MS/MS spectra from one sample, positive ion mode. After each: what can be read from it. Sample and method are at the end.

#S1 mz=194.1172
58.0655[225] C3H8N+ loss of C8H8O2
60.0447[58] C2H6NO+ loss of C9H10O
93.0700[108] C7H9+ loss of C4H7NO2
107.0490[49] C7H7O+ loss of C4H9NO
107.0854[55] C8H11+ loss of C3H5NO2
109.0758[60]
111.0917[134]
124.0868[78]
135.0440[730] C8H7O2+ loss of C3H9N
135.0917[171]
135.1165[188] C10H15+ loss of CHNO2
136.0870[197]
151.0981[31]
152.0814[98]
152.0928[123]
152.1180[199]
152.1436[108]
153.0763[64]
153.1017[49]
153.1133[63]
176.0811[83]
177.1010[31]
194.1170[1000] C11H16NO2+ (precursor)
-> C11H16NO2+; most likely C11H15NO2 as [M+H]+. No structure assigned. It comes off at 11.8 min.

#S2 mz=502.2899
57.0703[51] C4H9+
67.0545[112] C5H7+
69.0701[110] C5H9+
79.0543[48] C6H7+
81.0699[122] C6H9+
83.0856[99] C6H11+
93.0698[52] C7H9+
95.0855[127] C7H11+
97.1012[82] C7H13+
107.0854[61] C8H11+
109.1011[73] C8H13+
120.9660[1000]
121.1010[73] C9H13+
135.1170[67] C10H15+
145.9978[68] C2H6NNaO3P+
164.0081[803] C2H8NNaO4P+
338.2771[54]
339.2892[644] C21H39O3+ loss of C2H7NNaO4P
340.2933[64]
361.2731[204]
458.2356[49]
459.2481[406] C21H41NaO7P+ loss of C2H5N
460.2503[53]
502.2869[161] C23H46NNaO7P+ (precursor)
-> The ion is C23H46NNaO7P+. Likely class: Glycerophospholipids. It comes off at 11.8 min.

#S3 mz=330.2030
83.0604[117] C4H7N2+
124.0868[992] C6H10N3+
148.0869[170] C8H10N3+ loss of C8H14N4O
165.1134[852] C8H13N4+ loss of C8H11N3O
166.0974[229] C8H12N3O+ loss of C8H12N4
207.1240[1000] C10H15N4O+ loss of C6H9N3
208.1270[54]
230.1405[77] C12H16N5+ loss of C4H8N2O
-> Ion formula probably C16H24N7O+. Another ion of the same compound would help confirm this. It comes off at 11.8 min.

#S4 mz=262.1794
57.0703[44] C4H9+
58.0654[246] C3H8N+
99.9788[30]
124.0870[30]
128.1726[30]
151.1066[28]
189.0914[52] C12H13O2+ loss of C4H11N
206.0822[30]
262.1799[1000] C16H24NO2+ (precursor)
-> Ion formula probably C16H24NO2+. It comes off at 11.8 min.

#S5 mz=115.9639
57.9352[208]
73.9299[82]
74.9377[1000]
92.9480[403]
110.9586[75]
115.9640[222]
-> Reads as inorganic or metal-containing ion. It comes off at 11.8 min.

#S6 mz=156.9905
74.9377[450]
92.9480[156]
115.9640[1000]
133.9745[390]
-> Reads as inorganic or metal-containing ion. It comes off at 11.8 min.

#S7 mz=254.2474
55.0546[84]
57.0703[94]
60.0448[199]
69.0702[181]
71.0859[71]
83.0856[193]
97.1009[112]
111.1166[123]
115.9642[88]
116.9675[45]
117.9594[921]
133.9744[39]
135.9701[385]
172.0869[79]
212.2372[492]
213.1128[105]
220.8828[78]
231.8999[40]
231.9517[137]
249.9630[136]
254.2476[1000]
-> The ion is C16H32NO+. It comes off at 11.8 min.

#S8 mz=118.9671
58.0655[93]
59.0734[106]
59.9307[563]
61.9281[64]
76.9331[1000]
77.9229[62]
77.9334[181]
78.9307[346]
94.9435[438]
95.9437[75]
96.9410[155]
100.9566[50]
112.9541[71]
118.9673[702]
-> Reads as inorganic or metal-containing ion. It comes off at 11.9 min.

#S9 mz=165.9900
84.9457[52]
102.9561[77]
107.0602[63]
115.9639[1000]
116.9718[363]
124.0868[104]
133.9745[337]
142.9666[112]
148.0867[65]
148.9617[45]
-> Reads as inorganic or metal-containing ion. It comes off at 11.9 min.

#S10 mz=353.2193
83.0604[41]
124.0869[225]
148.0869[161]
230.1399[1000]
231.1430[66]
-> Fragments with one fitting formula: 148.0869 C8H10N3+, 124.0869 C6H10N3+. It comes off at 11.9 min.

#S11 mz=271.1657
83.0603[47] C4H7N2+ loss of C10H12N4
91.8973[43]
107.0605[97] C6H7N2+ loss of C8H12N4
114.0880[52]
118.9185[48]
124.0868[293] C6H10N3+ loss of C8H9N3
148.0870[608] C8H10N3+ loss of C6H9N3
172.0867[76] C10H10N3+ loss of C4H9N3
189.1129[300] C10H13N4+ loss of C4H6N2
204.8954[61]
213.1134[504] C12H13N4+ loss of C2H6N2
214.1161[55]
215.9568[58]
230.1398[1000] C12H16N5+ loss of C2H3N
254.1405[259] C14H16N5+ loss of NH3
271.1670[975] C14H19N6+ (precursor)
-> Ion formula probably C14H19N6+. It comes off at 11.9 min.

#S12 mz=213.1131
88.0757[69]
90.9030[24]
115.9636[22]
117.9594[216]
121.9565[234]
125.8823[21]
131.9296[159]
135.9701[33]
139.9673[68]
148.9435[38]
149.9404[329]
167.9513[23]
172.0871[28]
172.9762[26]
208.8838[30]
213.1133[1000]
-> Reads as inorganic or metal-containing ion. It comes off at 11.9 min.

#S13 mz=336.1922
55.0546[21] C4H7+
57.0342[17]
67.0545[41] C5H7+
69.0701[48] C5H9+
81.0700[98] C6H9+
89.9208[21]
95.0855[42] C7H11+
107.0604[90] C6H7N2+
107.1389[20]
109.1018[21] C8H13+
124.0871[42] C6H10N3+
147.0917[28] C9H11N2+ loss of C9H11N5
172.0873[21] C10H10N3+ loss of C8H12N4
174.9891[25]
185.0097[26]
189.0062[46]
206.8905[25]
213.1136[213] C12H13N4+ loss of C6H9N3
218.8691[25]
260.2272[23]
336.1928[1000] C18H22N7+ (precursor)
-> C18H22N7+; most likely C18H21N7 as [M+H]+. No structure assigned. A better scan would help confirm this. It comes off at 11.9 min.
Candidates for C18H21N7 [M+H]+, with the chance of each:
12% CC1=CC(C)=NC2N=C(CCc3nc(-c4cccnc4)cn3C)NN12
88% none of these

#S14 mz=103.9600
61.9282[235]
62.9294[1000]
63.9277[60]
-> Reads as inorganic or metal-containing ion. It comes off at 11.9 min.

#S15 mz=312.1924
107.0603[263] C6H7N2+
124.0869[119] C6H10N3+ loss of C10H12N4
141.1797[51]
148.0869[322] C8H10N3+ loss of C8H12N4
172.0865[129] C10H10N3+ loss of C6H12N4
189.1131[418] C10H13N4+ loss of C6H9N3
213.1132[136] C12H13N4+ loss of C4H9N3
230.1400[1000] C12H16N5+ loss of C4H6N2
254.1396[403] C14H16N5+ loss of C2H6N2
271.1666[324] C14H19N6+ loss of C2H3N
312.1916[512] C16H22N7+ (precursor)
-> Ion formula probably C16H22N7+. Another ion of the same compound would help confirm this. It comes off at 11.9 min.

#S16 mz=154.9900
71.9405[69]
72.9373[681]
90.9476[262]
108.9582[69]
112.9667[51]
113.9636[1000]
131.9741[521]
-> Reads as inorganic or metal-containing ion. It comes off at 11.9 min.

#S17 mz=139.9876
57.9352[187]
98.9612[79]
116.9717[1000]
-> Reads as inorganic or metal-containing ion. It comes off at 11.9 min.

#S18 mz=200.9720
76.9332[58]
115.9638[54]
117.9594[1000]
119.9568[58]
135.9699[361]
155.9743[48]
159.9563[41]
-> Reads as inorganic or metal-containing ion. It comes off at 11.9 min.

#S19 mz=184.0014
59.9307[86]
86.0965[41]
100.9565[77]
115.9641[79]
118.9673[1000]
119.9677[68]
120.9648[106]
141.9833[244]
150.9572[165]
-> Reads as inorganic or metal-containing ion. It comes off at 11.9 min.

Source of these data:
Species: Homo sapiens
MS platform: Q Exactive
Run details: material: stool; method: C18 reverse phase, positive mode, Q Exactive; extract: ethanol-water (9:1); treatment: baseline (normal sleep); time: visit 2
Project: ONR Primary - Stool
Keywords: metabolomics, GNPS, Humans, Sleep
